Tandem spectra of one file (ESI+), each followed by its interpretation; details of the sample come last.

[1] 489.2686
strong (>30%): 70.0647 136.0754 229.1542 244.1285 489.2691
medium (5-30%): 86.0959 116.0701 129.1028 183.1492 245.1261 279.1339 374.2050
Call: [M+H]+ of C25H36N4O6; a weak lead is CC(C)CC(N)C(=O)N1CCCC1C(=O)NC(Cc1ccc(O)cc1)C(=O)N1CCCC1C(=O)O or something close to it. Retention 3.4 min.
Annotated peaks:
  70.0647: C4H8N+
  86.0959: C5H12N+
  116.0701: C5H10NO2+
  129.1028: C6H13N2O+
  136.0754: C8H10NO+
  183.1492: C10H19N2O+
  229.1542: C11H21N2O3+
  244.1285: C10H18N3O4+
  245.1261: C14H17N2O2+
  279.1339: C14H19N2O4+
  374.2050: C20H28N3O4+
  489.2691: C25H37N4O6+ precursor
Chance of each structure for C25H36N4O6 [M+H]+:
  CC(C)CC(N)C(=O)N1CCCC1C(=O)NC(Cc1ccc(O)cc1)C(=O)N1CCCC1C(=O)O: 0.11
  other: 0.89

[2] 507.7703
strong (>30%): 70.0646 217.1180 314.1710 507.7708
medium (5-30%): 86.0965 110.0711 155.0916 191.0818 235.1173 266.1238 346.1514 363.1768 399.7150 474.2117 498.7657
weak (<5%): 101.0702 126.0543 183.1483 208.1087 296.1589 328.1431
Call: By mass alone: 155.0916 C6H11N4O+, 86.0965 C5H12N+, 70.0646 C4H8N+. Formula: undetermined. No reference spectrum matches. Retention 3.3 min.

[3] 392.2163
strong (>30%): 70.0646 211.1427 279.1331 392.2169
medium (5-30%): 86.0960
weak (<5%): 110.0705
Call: [M+H]+ of C20H29N3O5; a weak lead is Ile-Pro-Tyr, CCC(C)C(N)C(=O)N1CCCC1C(=O)NC(Cc1ccc(O)cc1)C(=O)O or something close to it. Retention 3.4 min.
Annotated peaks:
  70.0646: C4H8N+
  86.0960: C5H12N+
  110.0705: C5H8N3+
  211.1427: C11H19N2O2+
  279.1331: C14H19N2O4+
  392.2169: C20H30N3O5+ precursor
Chance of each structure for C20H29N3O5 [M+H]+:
  Ile-Pro-Tyr, CCC(C)C(N)C(=O)N1CCCC1C(=O)NC(Cc1ccc(O)cc1)C(=O)O: 0.12
  Leu-Pro-Tyr, CC(C)CC(N)C(=O)N1CCCC1C(=O)NC(Cc1ccc(O)cc1)C(=O)O: 0.07
  other: 0.81

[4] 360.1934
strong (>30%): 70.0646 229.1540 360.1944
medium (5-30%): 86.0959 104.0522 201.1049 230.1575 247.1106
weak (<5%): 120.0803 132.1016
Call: Ion C16H30N3O4S+, likely [M+H]+ of C16H29N3O4S; structure open. Retention 3.4 min.
Annotated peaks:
  70.0646: C4H8N+
  86.0959: C5H12N+
  104.0522: C4H10NS+
  201.1049: C9H17N2OS+
  229.1540: C11H21N2O3+
  247.1106: C10H19N2O3S+
  360.1944: C16H30N3O4S+ precursor
Chance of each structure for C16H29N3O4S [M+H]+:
  Met-Pro-Leu, CSCCC(N)C(=O)N1CCCC1C(=O)NC(CC(C)C)C(=O)O: 0.20
  Met-Pro-Ile, CCC(C)C(NC(=O)C1CCCN1C(=O)C(N)CCSC)C(=O)O: 0.17
  other: 0.63

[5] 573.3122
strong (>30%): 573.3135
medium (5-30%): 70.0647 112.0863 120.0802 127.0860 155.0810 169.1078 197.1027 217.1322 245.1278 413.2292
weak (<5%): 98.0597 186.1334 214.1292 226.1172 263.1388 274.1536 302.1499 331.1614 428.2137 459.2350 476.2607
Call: [M+H]+ of C27H40N8O6; a weak lead is NC(N)=NCCCC(N)C(=O)NCC(=O)N1CCCC1C(=O)NC(Cc1ccccc1)C(=O)N1CCCC1C(=O)O or something close to it. Retention 3.3 min.
Annotated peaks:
  70.0647: C4H8N+
  98.0597: C5H8NO+
  112.0863: C5H10N3+
  120.0802: C8H10N+
  127.0860: C6H11N2O+
  155.0810: C7H11N2O2+
  169.1078: C7H13N4O+
  186.1334: C7H16N5O+
  214.1292: C8H16N5O2+
  217.1322: C13H17N2O+
  226.1172: C10H16N3O3+
  245.1278: C14H17N2O2+
  263.1388: C14H19N2O3+
  274.1536: C15H20N3O2+
  302.1499: C16H20N3O3+
  428.2137: C23H30N3O5+
  459.2350: C22H31N6O5+
  476.2607: C22H34N7O5+ loss of C5H7NO
  573.3135: C27H41N8O6+ precursor
Chance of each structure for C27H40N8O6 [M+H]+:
  NC(N)=NCCCC(N)C(=O)NCC(=O)N1CCCC1C(=O)NC(Cc1ccccc1)C(=O)N1CCCC1C(=O)O: 0.14
  other: 0.86

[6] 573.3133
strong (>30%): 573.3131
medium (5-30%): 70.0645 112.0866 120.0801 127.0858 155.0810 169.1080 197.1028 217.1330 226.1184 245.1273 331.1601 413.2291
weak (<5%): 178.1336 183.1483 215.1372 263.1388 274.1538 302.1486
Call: [M+H]+ of C27H40N8O6; a weak lead is NC(N)=NCCCC(N)C(=O)NCC(=O)N1CCCC1C(=O)NC(Cc1ccccc1)C(=O)N1CCCC1C(=O)O or something close to it. Retention 3.4 min.
Annotated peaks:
  70.0645: C4H8N+
  112.0866: C5H10N3+
  120.0801: C8H10N+
  127.0858: C6H11N2O+
  155.0810: C7H11N2O2+
  169.1080: C7H13N4O+
  178.1336: C10H16N3+
  183.1483: C10H19N2O+
  197.1028: C8H13N4O2+
  217.1330: C13H17N2O+
  226.1184: C10H16N3O3+
  245.1273: C14H17N2O2+
  263.1388: C14H19N2O3+
  274.1538: C15H20N3O2+
  302.1486: C16H20N3O3+
  573.3131: C27H41N8O6+ precursor

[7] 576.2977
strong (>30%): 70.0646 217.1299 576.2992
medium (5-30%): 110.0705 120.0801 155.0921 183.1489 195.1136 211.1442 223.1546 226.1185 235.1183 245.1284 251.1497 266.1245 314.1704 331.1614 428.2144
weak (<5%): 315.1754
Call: By mass alone: 120.0801 C8H10N+, 70.0646 C4H8N+. Formula: undetermined. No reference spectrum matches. Retention 3.3 min.

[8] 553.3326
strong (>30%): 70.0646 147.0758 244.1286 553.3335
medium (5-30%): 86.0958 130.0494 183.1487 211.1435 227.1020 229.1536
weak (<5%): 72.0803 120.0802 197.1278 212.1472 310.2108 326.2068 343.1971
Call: [M+H]+ of C26H44N6O7; a weak lead is CC(C)CC(N)C(=O)N1CCCC1C(=O)NC(C(=O)N1CCCC1C(=O)NC(CCC(N)=O)C(=O)O)C(C)C or something close to it. Retention 3.4 min.
Annotated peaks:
  70.0646: C4H8N+
  72.0803: C4H10N+
  86.0958: C5H12N+
  120.0802: C8H10N+
  130.0494: C5H8NO3+
  147.0758: C5H11N2O3+
  183.1487: C10H19N2O+
  211.1435: C11H19N2O2+
  229.1536: C11H21N2O3+
  244.1286: C10H18N3O4+
  326.2068: C16H28N3O4+
  553.3335: C26H45N6O7+ precursor
Chance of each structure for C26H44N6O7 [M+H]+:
  CC(C)CC(N)C(=O)N1CCCC1C(=O)NC(C(=O)N1CCCC1C(=O)NC(CCC(N)=O)C(=O)O)C(C)C: 0.54
  other: 0.46

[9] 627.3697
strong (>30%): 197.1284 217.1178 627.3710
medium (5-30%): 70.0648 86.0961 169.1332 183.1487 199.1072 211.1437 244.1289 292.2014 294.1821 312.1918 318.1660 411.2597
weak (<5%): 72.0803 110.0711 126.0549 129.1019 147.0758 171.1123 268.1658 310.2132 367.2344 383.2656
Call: [M+H]+ of C29H50N6O9; a weak lead is CCC(C)C(NC(=O)C1CCCN1C(=O)C(N)C(C)C)C(=O)NC(C(=O)N1CCCC1C(=O)NC(C(=O)O)C(C)O)C(C)O or something close to it. Retention 3.5 min.
Annotated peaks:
  70.0648: C4H8N+
  72.0803: C4H10N+
  86.0961: C5H12N+
  110.0711: C5H8N3+
  126.0549: C6H8NO2+
  129.1019: C6H13N2O+
  147.0758: C5H11N2O3+
  169.1332: C9H17N2O+
  171.1123: C8H15N2O2+
  183.1487: C10H19N2O+
  197.1284: C10H17N2O2+
  199.1072: C9H15N2O3+
  211.1437: C11H19N2O2+
  244.1289: C10H18N3O4+
  292.2014: C16H26N3O2+
  312.1918: C15H26N3O4+
  318.1660: C13H24N3O6+
  367.2344: C18H31N4O4+
  627.3710: C29H51N6O9+ precursor
Chance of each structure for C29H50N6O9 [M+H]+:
  CCC(C)C(NC(=O)C1CCCN1C(=O)C(N)C(C)C)C(=O)NC(C(=O)N1CCCC1C(=O)NC(C(=O)O)C(C)O)C(C)O: 0.12
  CC(C)CC(NC(=O)C1CCCN1C(=O)C(N)C(C)C)C(=O)NC(C(=O)N1CCCC1C(=O)NC(C(=O)O)C(C)O)C(C)O (in silico): 0.03
  other: 0.85

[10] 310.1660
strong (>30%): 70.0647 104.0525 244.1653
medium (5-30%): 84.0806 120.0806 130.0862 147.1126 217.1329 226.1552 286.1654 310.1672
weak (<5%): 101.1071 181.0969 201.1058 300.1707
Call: By mass alone: 120.0806 C8H10N+, 84.0806 C5H10N+, 70.0647 C4H8N+. Candidate ion formulas, none certain: C13H28NO5S+ (score 0.16, explains 70%). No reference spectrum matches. Retention 3.5 min.

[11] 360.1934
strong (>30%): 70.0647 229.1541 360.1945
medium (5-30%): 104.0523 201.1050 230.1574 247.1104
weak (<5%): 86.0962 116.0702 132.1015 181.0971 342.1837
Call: Ion C16H30N3O4S+, likely [M+H]+ of C16H29N3O4S; structure open. Retention 3.4 min.
Annotated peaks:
  70.0647: C4H8N+
  86.0962: C5H12N+
  104.0523: C4H10NS+
  181.0971: C9H13N2O2+
  201.1050: C9H17N2OS+
  229.1541: C11H21N2O3+
  247.1104: C10H19N2O3S+
  360.1945: C16H30N3O4S+ precursor
Chance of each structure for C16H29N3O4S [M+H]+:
  Met-Pro-Leu, CSCCC(N)C(=O)N1CCCC1C(=O)NC(CC(C)C)C(=O)O: 0.20
  Met-Pro-Ile, CCC(C)C(NC(=O)C1CCCN1C(=O)C(N)CCSC)C(=O)O: 0.17
  other: 0.63

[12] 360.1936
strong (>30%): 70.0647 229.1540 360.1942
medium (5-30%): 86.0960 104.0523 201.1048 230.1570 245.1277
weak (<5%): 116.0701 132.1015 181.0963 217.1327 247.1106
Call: Ion C16H30N3O4S+, likely [M+H]+ of C16H29N3O4S; structure open. Retention 3.4 min.
Annotated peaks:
  70.0647: C4H8N+
  86.0960: C5H12N+
  104.0523: C4H10NS+
  201.1048: C9H17N2OS+
  217.1327: C13H17N2O+
  229.1540: C11H21N2O3+
  245.1277: C14H17N2O2+
  360.1942: C16H30N3O4S+ precursor
Chance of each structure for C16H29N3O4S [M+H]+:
  Met-Pro-Leu, CSCCC(N)C(=O)N1CCCC1C(=O)NC(CC(C)C)C(=O)O: 0.20
  Met-Pro-Ile, CCC(C)C(NC(=O)C1CCCN1C(=O)C(N)CCSC)C(=O)O: 0.17
  other: 0.63

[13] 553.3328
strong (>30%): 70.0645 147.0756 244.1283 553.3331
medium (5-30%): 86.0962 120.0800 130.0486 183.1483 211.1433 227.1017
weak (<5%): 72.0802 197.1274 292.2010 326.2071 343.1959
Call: [M+H]+ of C26H44N6O7; a weak lead is CC(C)CC(N)C(=O)N1CCCC1C(=O)NC(C(=O)N1CCCC1C(=O)NC(CCC(N)=O)C(=O)O)C(C)C or something close to it. Retention 3.3 min.
Annotated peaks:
  70.0645: C4H8N+
  72.0802: C4H10N+
  86.0962: C5H12N+
  120.0800: C8H10N+
  130.0486: C5H8NO3+
  147.0756: C5H11N2O3+
  183.1483: C10H19N2O+
  211.1433: C11H19N2O2+
  244.1283: C10H18N3O4+
  326.2071: C16H28N3O4+
  553.3331: C26H45N6O7+ precursor
Chance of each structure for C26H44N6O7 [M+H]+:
  CC(C)CC(N)C(=O)N1CCCC1C(=O)NC(C(=O)N1CCCC1C(=O)NC(CCC(N)=O)C(=O)O)C(C)C: 0.54
  other: 0.46

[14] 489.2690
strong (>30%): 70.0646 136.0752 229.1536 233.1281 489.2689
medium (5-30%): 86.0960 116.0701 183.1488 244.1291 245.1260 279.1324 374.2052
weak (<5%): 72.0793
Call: [M+H]+ of C25H36N4O6; a weak lead is CC(C)CC(N)C(=O)N1CCCC1C(=O)NC(Cc1ccc(O)cc1)C(=O)N1CCCC1C(=O)O or something close to it. Retention 3.4 min.
Annotated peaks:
  70.0646: C4H8N+
  86.0960: C5H12N+
  116.0701: C5H10NO2+
  136.0752: C8H10NO+
  183.1488: C10H19N2O+
  229.1536: C11H21N2O3+
  233.1281: C13H17N2O2+
  244.1291: C10H18N3O4+
  245.1260: C14H17N2O2+
  279.1324: C14H19N2O4+
  374.2052: C20H28N3O4+
  489.2689: C25H37N4O6+ precursor
Chance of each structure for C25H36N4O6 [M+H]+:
  CC(C)CC(N)C(=O)N1CCCC1C(=O)NC(Cc1ccc(O)cc1)C(=O)N1CCCC1C(=O)O: 0.11
  other: 0.89

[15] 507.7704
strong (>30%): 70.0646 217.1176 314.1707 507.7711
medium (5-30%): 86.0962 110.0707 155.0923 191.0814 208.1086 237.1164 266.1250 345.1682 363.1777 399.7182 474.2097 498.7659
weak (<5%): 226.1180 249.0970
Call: By mass alone: 86.0962 C5H12N+, 70.0646 C4H8N+. Formula: undetermined. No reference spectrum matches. Retention 3.3 min.

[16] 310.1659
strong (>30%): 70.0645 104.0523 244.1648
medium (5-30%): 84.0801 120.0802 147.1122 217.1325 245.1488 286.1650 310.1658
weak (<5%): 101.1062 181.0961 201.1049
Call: By mass alone: 120.0802 C8H10N+, 84.0801 C5H10N+, 70.0645 C4H8N+. Candidate ion formulas, none certain: C13H28NO5S+ (score 0.18, explains 67%). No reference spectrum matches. Retention 3.4 min.

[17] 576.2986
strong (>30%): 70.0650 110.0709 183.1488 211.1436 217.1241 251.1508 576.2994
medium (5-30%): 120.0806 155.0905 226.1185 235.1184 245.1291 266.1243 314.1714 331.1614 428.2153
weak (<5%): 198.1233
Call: By mass alone: 120.0806 C8H10N+, 70.0650 C4H8N+. Formula: undetermined. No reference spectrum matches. Retention 3.5 min.

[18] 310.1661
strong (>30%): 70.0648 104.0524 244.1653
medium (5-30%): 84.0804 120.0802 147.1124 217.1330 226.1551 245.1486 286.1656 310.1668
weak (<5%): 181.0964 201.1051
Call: By mass alone: 120.0802 C8H10N+, 84.0804 C5H10N+, 70.0648 C4H8N+. Candidate ion formulas, none certain: C13H28NO5S+ (score 0.16, explains 70%). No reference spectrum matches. Retention 3.5 min.

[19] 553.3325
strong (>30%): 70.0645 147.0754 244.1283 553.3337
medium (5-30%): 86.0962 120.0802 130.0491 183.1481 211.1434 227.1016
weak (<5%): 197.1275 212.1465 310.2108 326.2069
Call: [M+H]+ of C26H44N6O7; a weak lead is CC(C)CC(N)C(=O)N1CCCC1C(=O)NC(C(=O)N1CCCC1C(=O)NC(CCC(N)=O)C(=O)O)C(C)C or something close to it. Retention 3.3 min.
Annotated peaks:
  70.0645: C4H8N+
  86.0962: C5H12N+
  120.0802: C8H10N+
  130.0491: C5H8NO3+
  147.0754: C5H11N2O3+
  183.1481: C10H19N2O+
  211.1434: C11H19N2O2+
  244.1283: C10H18N3O4+
  326.2069: C16H28N3O4+
  553.3337: C26H45N6O7+ precursor
Chance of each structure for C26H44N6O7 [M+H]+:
  CC(C)CC(N)C(=O)N1CCCC1C(=O)NC(C(=O)N1CCCC1C(=O)NC(CCC(N)=O)C(=O)O)C(C)C: 0.54
  other: 0.46

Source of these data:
Sample origin: Burkholderia ambifaria
MS platform: impact II
Strain: HI4274
Extract: solid-phase extraction
Medium: LB
Time: 24 h
Project: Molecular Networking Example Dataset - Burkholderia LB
Keywords: Burkholderia, ornibactin
Accession: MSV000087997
